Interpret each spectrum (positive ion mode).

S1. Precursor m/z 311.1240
{"productMz": [84.0449, 110.0716, 120.0810, 123.0442, 130.0500, 136.0757, 139.0501, 147.0440, 156.0766, 165.0545, 166.0584, 180.0886, 182.0811, 183.0847, 202.0859, 247.1073, 293.1119, 311.1229], "rel": [385, 101, 145, 166, 147, 999, 100, 109, 131, 854, 103, 110, 941, 105, 137, 237, 229, 249], "ann": ["C4H6NO+", "", "C8H10N+ phenylalanine immonium", "C7H7O2+ (loss of C7H12N2O4)", "C5H8NO3+ from *C(=O)CCC(N)C(=O)O", "C8H10NO+ tyrosine immonium", "C6H7N2O2+ (loss of C8H12O4)", "C9H7O2+ (loss of C5H12N2O4)", "", "C9H9O3+ from *C(Cc1ccc(O)cc1)C(=O)O", "", "C9H12N2O2+•", "C9H12NO3+ from *NC(Cc1ccc(O)cc1)C(=O)O", "", "C12H12NO2+ (loss of C2H7NO4)", "C13H15N2O3+ (loss of CH2O2 + H2O)", "C14H17N2O5+ (loss of H2O)", "C14H19N2O6+ precursor"]}
Likely Glutamyltyrosine, NC(CCC(=O)NC(Cc1ccc(O)cc1)C(=O)O)C(=O)O (C14H18N2O6, [M+H]+). Class: Carboxylic acids and derivatives. Eluted at 33 s.
Ranked candidates for C14H18N2O6 [M+H]+: Glutamyltyrosine, NC(CCC(=O)NC(Cc1ccc(O)cc1)C(=O)O)C(=O)O: 0.88 | not listed: 0.12

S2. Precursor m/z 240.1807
{"productMz": [83.0609, 86.0978, 89.0602, 110.0716, 113.9652, 128.0335, 133.0859, 136.0773, 156.0788, 158.9760, 165.0070, 172.9921, 177.1126, 182.0809, 182.1201, 191.0255, 195.1225, 196.1315], "rel": [42, 42, 437, 82, 66, 134, 302, 62, 83, 81, 50, 45, 48, 44, 71, 51, 999, 105], "ann": ["", "", "C4H9O2+ (loss of C6H17NO3)", "", "", "", "", "", "", "", "", "", "C8H17O4+ (loss of C2H9NO)", "", "", "", "C8H19O5+ (loss of C2H7N)", ""]}
Likely 3,6,9,12-Tetraoxatetradecan-1-ol, CCOCCOCCOCCOCCO (C10H22O5, [M+NH4]+). Class: Organooxygen compounds. This scan alone may not settle the call. Eluted at 34 s.
Ranked candidates for C10H22O5 [M+NH4]+: 3,6,9,12-Tetraoxatetradecan-1-ol, CCOCCOCCOCCOCCO: 0.72 | not listed: 0.28

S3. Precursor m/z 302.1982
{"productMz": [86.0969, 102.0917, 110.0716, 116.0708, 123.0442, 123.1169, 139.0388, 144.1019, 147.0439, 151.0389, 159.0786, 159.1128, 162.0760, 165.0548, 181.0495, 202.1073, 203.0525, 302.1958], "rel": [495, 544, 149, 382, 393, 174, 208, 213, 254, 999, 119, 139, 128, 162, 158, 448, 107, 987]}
By mass alone: 144.1019 C7H14NO2+, 123.1169 C9H15+, 116.0708 C5H10NO2+, 102.0917 C5H12NO+, 86.0969 C5H12N+. Often a marker: 86.0969 (leucine or isoleucine immonium); isomers are possible. Eluted at 39 s.

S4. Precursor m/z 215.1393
{"productMz": [116.0708, 117.0742, 215.1390], "rel": [999, 65, 137], "ann": ["C5H10NO2+ (loss of C5H9NO)", "", "C10H19N2O3+ precursor"]}
Tentative composition C10H19N2O3+. Eluted at 40 s.

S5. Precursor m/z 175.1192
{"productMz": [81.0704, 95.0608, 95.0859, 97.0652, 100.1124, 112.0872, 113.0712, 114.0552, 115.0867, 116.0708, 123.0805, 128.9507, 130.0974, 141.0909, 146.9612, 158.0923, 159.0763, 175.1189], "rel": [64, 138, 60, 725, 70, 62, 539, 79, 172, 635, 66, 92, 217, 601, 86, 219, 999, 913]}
Likely formula C6H14N4O2 ([M+H]+, ion C6H15N4O2+). Eluted at 40 s.

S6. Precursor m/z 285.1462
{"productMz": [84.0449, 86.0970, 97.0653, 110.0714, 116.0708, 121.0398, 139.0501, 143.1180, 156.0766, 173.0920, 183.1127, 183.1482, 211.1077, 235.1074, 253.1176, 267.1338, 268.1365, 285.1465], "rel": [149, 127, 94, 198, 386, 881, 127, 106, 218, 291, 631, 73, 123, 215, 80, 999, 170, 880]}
By mass alone: 173.0920 C7H13N2O3+, 143.1180 C7H15N2O+, 139.0501 C6H7N2O2+, 116.0708 C5H10NO2+, 110.0714 C5H8N3+, 97.0653 C6H9O+, 86.0970 C5H12N+, 84.0449 C4H6NO+. Often a marker: 110.0714 (histidine immonium); isomers are possible. Eluted at 40 s.

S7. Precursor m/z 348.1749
{"productMz": [84.0458, 86.0969, 88.0406, 102.0565, 106.0502, 118.0863, 126.0564, 130.0514, 132.1019, 171.0673, 172.0605, 173.1285, 197.1281, 201.1231, 218.1036, 219.1374, 243.1339, 330.1642], "rel": [216, 999, 91, 81, 270, 163, 88, 107, 269, 125, 120, 176, 280, 275, 124, 273, 305, 182], "ann": ["", "C5H12N+", "", "", "C3H8NO3+", "C5H12NO2+", "", "", "C6H14NO2+", "C11H9NO+•", "C7H10NO4+ (loss of C7H16N2O3)", "C8H17N2O2+ (loss of C6H9NO5)", "C10H17N2O2+ (loss of C4H9NO5)", "C9H17N2O3+ (loss of C5H9NO4)", "", "C12H17N3O+•", "C11H19N2O4+ (loss of C3H7NO3)", ""]}
Tentative composition C14H26N3O7+. This ion alone may not settle the call. Eluted at 40 s.

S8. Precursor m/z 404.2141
{"productMz": [84.0458, 86.0969, 110.0716, 113.0725, 115.0869, 116.0710, 118.0864, 159.0764, 176.1029, 183.1127, 189.1231, 211.1076, 229.1219, 258.1445, 259.1476, 275.1710, 369.1771, 386.2011], "rel": [177, 362, 228, 199, 366, 150, 145, 978, 628, 785, 123, 874, 187, 999, 155, 364, 215, 146], "ann": ["", "C5H12N+", "C5H8N3+", "", "C5H11N2O+", "C5H10NO2+", "C5H12NO2+", "C6H11N2O3+", "C6H14N3O3+", "C9H15N2O2+", "C8H17N2O3+", "C10H15N2O3+ (loss of C6H15N3O4)", "", "C11H20N3O4+ (loss of C5H10N2O3)", "", "C11H23N4O4+ (loss of C5H7NO3)", "C16H25N4O6+ (loss of H2O + NH3)", ""]}
[M+H]+ of C16H29N5O7; a weak lead is CC(C)C(NC(=O)C(N)CCC(=O)O)C(=O)NC(CCCNC(N)=O)C(=O)O or something close to it. Eluted at 41 s.
Ranked candidates for C16H29N5O7 [M+H]+: CC(C)C(NC(=O)C(N)CCC(=O)O)C(=O)NC(CCCNC(N)=O)C(=O)O: 0.64 | not listed: 0.36

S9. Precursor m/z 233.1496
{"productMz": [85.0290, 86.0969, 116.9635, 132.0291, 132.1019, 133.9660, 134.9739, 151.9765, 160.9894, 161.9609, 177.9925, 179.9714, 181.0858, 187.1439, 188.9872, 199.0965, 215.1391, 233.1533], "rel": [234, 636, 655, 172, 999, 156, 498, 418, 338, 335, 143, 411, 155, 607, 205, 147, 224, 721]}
Losses from the precursor: H2O to 215.1391, CH2O2 to 187.1439. By mass alone: 132.1019 C6H14NO2+, 86.0969 C5H12N+, 85.0290 C4H5O2+. Often a marker: 86.0969 (leucine or isoleucine immonium); isomers are possible. Eluted at 42 s.

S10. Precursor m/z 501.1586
{"productMz": [86.0973, 116.0720, 137.0614, 140.0701, 156.0783, 206.0549, 207.0642, 229.0717, 251.1043, 317.0841, 318.0938, 369.1226, 370.1234, 431.0972, 486.9387, 501.1577], "rel": [7, 5, 23, 32, 6, 39, 9, 9, 8, 182, 29, 19, 6, 5, 5, 999], "ann": ["", "", "", "", "", "C9H11NaO4+•", "", "C10H13O6+", "", "C11H18NaO9+ (loss of C9H12O4)", "", "", "", "", "", "C20H30NaO13+ precursor"]}
[M+Na]+ of C20H30O13; a weak lead is COc1cc(OC)c(OC2OC(COC3OCC(O)(CO)C3O)C(O)C(O)C2O)c(OC)c1 or something close to it. Class: Organooxygen compounds. Eluted at 43 s.

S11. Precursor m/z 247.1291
{"productMz": [84.0449, 86.0969, 88.0398, 104.0532, 116.0708, 118.0865, 130.0500, 132.1019, 141.1021, 165.0093, 166.0862, 184.0969, 187.1077, 191.0226, 201.1233, 212.0917, 229.1182, 247.1297], "rel": [369, 999, 585, 220, 192, 897, 246, 981, 362, 204, 390, 333, 288, 180, 806, 344, 147, 417], "ann": ["C4H6NO+ (loss of C6H13NO4)", "C5H12N+ (loss of C5H7NO5)", "C3H6NO2+ (loss of C7H13NO3)", "", "C5H10NO2+ (loss of C5H9NO3)", "C5H12NO2+ (loss of C5H7NO3)", "C5H8NO3+ (loss of C5H11NO2)", "C6H14NO2+ (loss of C4H5NO3)", "C7H13N2O+ (loss of C3H6O4)", "", "C9H12NO2+ (loss of CH7NO3)", "C9H14NO3+ (loss of CH5NO2)", "C8H15N2O3+ (loss of C2H4O2)", "", "C9H17N2O3+ (loss of CH2O2)", "C10H14NO4+ (loss of H2O + NH3)", "C10H17N2O4+ (loss of H2O)", "C10H19N2O5+ precursor"]}
Likely formula C10H18N2O5 ([M+H]+, ion C10H19N2O5+). Class: Carboxylic acids and derivatives. Eluted at 43 s.
Ranked candidates for C10H18N2O5 [M+H]+: aspartylleucine, CC(C)CC(NC(=O)C(N)CC(=O)O)C(=O)O: 0.30 | Asp-Ile, CCC(C)C(NC(=O)C(N)CC(=O)O)C(=O)O: 0.23 | not listed: 0.47

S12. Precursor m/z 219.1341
{"productMz": [75.0447, 85.0402, 86.0969, 90.0557, 95.0608, 100.9925, 110.0728, 132.1019, 140.1070, 149.0122, 165.0092, 173.1283, 175.0866, 176.1182, 183.0174, 185.0807, 191.0590, 219.1338], "rel": [198, 291, 545, 260, 609, 165, 168, 803, 232, 259, 327, 580, 394, 999, 192, 429, 239, 903], "ann": ["C3H7O2+ (loss of C6H12N2O2)", "C3H5N2O+ (loss of C6H14O3)", "C5H12N+ (loss of C4H7NO4)", "C3H8NO2+ (loss of C6H11NO2)", "C5H7N2+ (loss of C4H12O4)", "", "", "C6H14NO2+ (loss of C3H5NO2)", "C8H14NO+ (loss of CH5NO3)", "", "", "C8H17N2O2+ (loss of CH2O2)", "", "", "", "", "", "C9H19N2O4+ precursor"]}
Likely formula C9H18N2O4 ([M+H]+, ion C9H19N2O4+). Class: Carboxylic acids and derivatives. Eluted at 44 s.
Ranked candidates for C9H18N2O4 [M+H]+: Serylleucine, CC(C)CC(NC(=O)C(N)CO)C(=O)O: 0.32 | CC(C)CC(NC(=O)C(O)CN)C(=O)O: 0.04 | Ser-Ile, CCC(C)C(NC(=O)C(N)CO)C(=O)O: 0.04 | not listed: 0.60

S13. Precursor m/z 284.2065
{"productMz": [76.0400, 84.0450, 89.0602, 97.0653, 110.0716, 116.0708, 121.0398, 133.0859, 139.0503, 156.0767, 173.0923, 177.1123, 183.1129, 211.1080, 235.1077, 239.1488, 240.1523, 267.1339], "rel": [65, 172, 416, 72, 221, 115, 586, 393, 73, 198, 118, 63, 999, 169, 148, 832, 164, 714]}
Ion formula C12H30NO6+; adduct and structure open. This scan alone may not settle the call. Much of the strong signal is not assigned to this ion. Eluted at 44 s.

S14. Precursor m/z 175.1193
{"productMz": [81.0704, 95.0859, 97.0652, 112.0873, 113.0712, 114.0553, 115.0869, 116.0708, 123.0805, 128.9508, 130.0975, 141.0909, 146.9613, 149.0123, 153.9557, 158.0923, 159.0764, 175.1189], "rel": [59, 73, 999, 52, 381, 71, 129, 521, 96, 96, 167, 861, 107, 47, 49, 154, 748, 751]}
Ion formula C6H15N4O2+; adduct and structure open. Eluted at 46 s.

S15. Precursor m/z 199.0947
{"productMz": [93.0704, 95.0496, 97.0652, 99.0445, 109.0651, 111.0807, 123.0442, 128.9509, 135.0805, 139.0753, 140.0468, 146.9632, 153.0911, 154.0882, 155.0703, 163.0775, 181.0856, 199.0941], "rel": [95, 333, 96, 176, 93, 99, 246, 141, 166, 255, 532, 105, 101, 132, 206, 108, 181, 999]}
By mass alone: 155.0703 C8H11O3+, 135.0805 C9H11O+, 123.0442 C7H7O2+. Eluted at 47 s.

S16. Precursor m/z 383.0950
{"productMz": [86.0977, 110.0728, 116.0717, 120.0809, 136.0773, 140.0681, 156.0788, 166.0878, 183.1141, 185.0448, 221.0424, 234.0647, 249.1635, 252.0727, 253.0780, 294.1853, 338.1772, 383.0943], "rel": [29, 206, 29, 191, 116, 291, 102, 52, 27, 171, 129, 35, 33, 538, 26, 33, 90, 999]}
Losses from the precursor: C6H10O5 to 221.0424. By mass alone: 120.0809 C8H10N+. Often a marker: 120.0809 (phenylalanine immonium); isomers are possible. Eluted at 47 s.

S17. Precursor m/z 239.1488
{"productMz": [89.0602, 90.0636, 95.0498, 99.0445, 107.0709, 120.0808, 133.0860, 136.0755, 144.0809, 151.0966, 162.0911, 163.0752, 177.1121, 179.0683, 181.0484, 195.1229, 222.1119, 239.1485], "rel": [999, 42, 37, 37, 40, 41, 403, 31, 39, 47, 51, 31, 46, 53, 31, 115, 42, 113], "ann": ["C4H9O2+ (loss of C6H14O4)", "", "", "", "", "", "C6H13O3+ (loss of C4H10O3)", "", "", "C6H15O4+ (loss of C4H8O2)", "", "", "C8H17O4+ (loss of C2H6O2)", "", "", "C8H19O5+ (loss of C2H4O)", "", "C10H23O6+ precursor"]}
Tentatively pentaethylene glycol, OCCOCCOCCOCCOCCO (C10H22O6, [M+H]+). Eluted at 48 s.
Ranked candidates for C10H22O6 [M+H]+: pentaethylene glycol, OCCOCCOCCOCCOCCO: 0.52 | not listed: 0.48

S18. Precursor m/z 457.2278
{"productMz": [84.0458, 86.0978, 110.0728, 116.0709, 118.0865, 140.0701, 156.0790, 183.1128, 184.1164, 211.1078, 229.0976, 229.1183, 229.1584, 230.1212, 241.1080, 423.1284], "rel": [192, 83, 42, 99, 370, 169, 64, 835, 111, 87, 51, 999, 78, 118, 30, 52], "ann": ["", "", "", "C5H10NO2+", "C5H12NO2+", "C7H10NO2+", "", "C9H15N2O2+", "", "C10H15N2O3+", "C13H13N2O2+", "C10H17N2O4+", "C16H21O+", "", "", ""]}
Tentative composition C20H33N4O8+. Class: Carboxylic acids and derivatives. Eluted at 48 s.

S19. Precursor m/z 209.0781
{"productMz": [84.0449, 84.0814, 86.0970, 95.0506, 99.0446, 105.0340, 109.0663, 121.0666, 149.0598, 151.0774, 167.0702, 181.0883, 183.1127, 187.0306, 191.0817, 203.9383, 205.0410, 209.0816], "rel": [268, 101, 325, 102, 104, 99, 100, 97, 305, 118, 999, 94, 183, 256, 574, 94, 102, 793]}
By mass alone: 99.0446 C5H7O2+. Eluted at 48 s.

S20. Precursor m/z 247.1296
{"productMz": [84.0449, 86.0969, 88.0407, 104.0532, 116.0723, 118.0864, 130.0500, 132.1020, 141.1041, 155.1067, 166.0862, 167.1091, 183.1132, 184.0967, 185.1169, 201.1263, 212.0951, 230.1059], "rel": [364, 622, 246, 176, 262, 999, 211, 618, 127, 194, 174, 165, 171, 308, 216, 424, 135, 130], "ann": ["C4H6NO+ (loss of C6H13NO4)", "C5H12N+ (loss of C5H7NO5)", "", "", "", "C5H12NO2+ (loss of C5H7NO3)", "C5H8NO3+ (loss of C5H11NO2)", "C6H14NO2+ (loss of C4H5NO3)", "", "C9H15O2+ (loss of CH4N2O3)", "C9H12NO2+ (loss of CH7NO3)", "", "C9H15N2O2+ (loss of CH2O2 + H2O)", "C9H14NO3+ (loss of CH5NO2)", "", "", "", ""]}
Likely formula C10H18N2O5 ([M+H]+, ion C10H19N2O5+). Class: Carboxylic acids and derivatives. Eluted at 49 s.
Ranked candidates for C10H18N2O5 [M+H]+: aspartylleucine, CC(C)CC(NC(=O)C(N)CC(=O)O)C(=O)O: 0.30 | Asp-Ile, CCC(C)C(NC(=O)C(N)CC(=O)O)C(=O)O: 0.23 | not listed: 0.47

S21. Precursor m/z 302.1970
{"productMz": [84.0814, 86.0970, 102.0917, 116.0709, 123.0442, 123.1170, 132.1022, 137.0615, 139.0408, 144.1020, 147.0441, 151.0390, 159.1150, 165.0548, 181.0521, 185.1645, 285.0804, 302.1958], "rel": [85, 271, 999, 119, 252, 261, 89, 81, 127, 160, 145, 693, 129, 124, 80, 74, 76, 803], "ann": ["C5H10N+", "C5H12N+", "C5H12NO+", "C5H10NO2+ (loss of C10H18O3)", "C7H7O2+ (loss of C8H21NO3)", "C9H15+ (loss of C6H13NO5)", "C6H14NO2+ (loss of C9H14O3)", "", "", "C7H14NO2+ (loss of C8H14O3)", "C9H7O2+ (loss of C6H21NO3)", "C8H7O3+ (loss of C7H21NO2)", "", "C9H9O3+ (loss of C6H19NO2)", "", "", "", "C15H28NO5+ precursor"]}
Tentatively CC1(C)CC(OC(=O)CCC(=O)O)CC(C)(C)N1CCO (C15H27NO5, [M+H]+). Eluted at 49 s.
Ranked candidates for C15H27NO5 [M+H]+: CC1(C)CC(OC(=O)CCC(=O)O)CC(C)(C)N1CCO: 0.67 | not listed: 0.33

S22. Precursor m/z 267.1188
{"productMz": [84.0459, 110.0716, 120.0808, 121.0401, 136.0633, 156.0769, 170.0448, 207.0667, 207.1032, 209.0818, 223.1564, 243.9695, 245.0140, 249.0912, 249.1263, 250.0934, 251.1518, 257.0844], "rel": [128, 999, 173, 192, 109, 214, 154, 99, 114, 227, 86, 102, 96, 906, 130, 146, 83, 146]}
By mass alone: 156.0769 C6H10N3O2+. Eluted at 50 s.

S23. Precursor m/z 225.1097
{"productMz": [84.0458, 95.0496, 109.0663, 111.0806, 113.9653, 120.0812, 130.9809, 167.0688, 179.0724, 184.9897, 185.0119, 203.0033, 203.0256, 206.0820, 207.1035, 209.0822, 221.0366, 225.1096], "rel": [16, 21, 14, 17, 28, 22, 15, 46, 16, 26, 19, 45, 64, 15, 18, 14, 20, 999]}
By mass alone: 120.0812 C8H10N+, 111.0806 C7H11O+. Often a marker: 120.0812 (phenylalanine immonium); isomers are possible. Eluted at 50 s.

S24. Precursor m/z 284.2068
{"productMz": [84.0450, 86.0969, 89.0603, 110.0717, 116.0723, 121.0399, 133.0860, 134.0895, 151.0965, 156.0768, 173.0923, 177.1123, 183.1131, 235.1079, 239.1488, 240.1526, 257.0812, 267.1344], "rel": [62, 36, 505, 141, 85, 186, 441, 37, 47, 162, 104, 80, 95, 58, 999, 149, 44, 231], "ann": ["", "", "C4H9O2+ (loss of C8H21NO4)", "", "", "", "C6H13O3+ (loss of C6H17NO3)", "", "C6H15O4+ (loss of C6H15NO2)", "", "", "", "", "", "C10H23O6+ (loss of C2H7N)", "", "", ""]}
Likely formula C12H26O6 ([M+NH4]+, ion C12H30NO6+). Class: Organooxygen compounds. This scan alone may not settle the call. Eluted at 50 s.
Ranked candidates for C12H26O6 [M+NH4]+: 3,6,9,12,15-Pentaoxaheptadecan-1-ol, CCOCCOCCOCCOCCOCCO: 0.49 | not listed: 0.51

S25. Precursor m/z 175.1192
{"productMz": [97.0651, 110.0717, 112.0874, 113.0712, 114.0551, 115.0868, 116.0708, 125.0025, 128.9508, 130.0976, 135.9452, 141.0909, 146.9613, 149.0121, 153.9557, 158.0922, 159.0764, 175.1189], "rel": [107, 56, 72, 538, 75, 156, 612, 93, 150, 220, 60, 109, 177, 84, 84, 201, 999, 905], "ann": ["", "C5H8N3+ (loss of CH7NO2)", "C5H10N3+ (loss of CH5NO2)", "C5H9N2O+ (loss of CH6N2O)", "C5H8NO2+ (loss of CH7N3)", "C5H11N2O+ (loss of CH4N2O)", "C5H10NO2+ (loss of CH5N3)", "", "", "C5H12N3O+ (loss of CH3NO)", "", "", "", "", "", "C6H12N3O2+ (loss of NH3)", "", "C6H15N4O2+ precursor"]}
Ion formula C6H15N4O2+; adduct and structure open. Eluted at 52 s.

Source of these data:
Listed for the study as a whole: Homo sapiens, environmental samples
MS platform: Orbitrap (Q-Exactive)
Preparation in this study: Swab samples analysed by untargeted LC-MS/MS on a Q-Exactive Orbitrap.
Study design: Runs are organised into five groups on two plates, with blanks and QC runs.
Sample metadata: material: swab
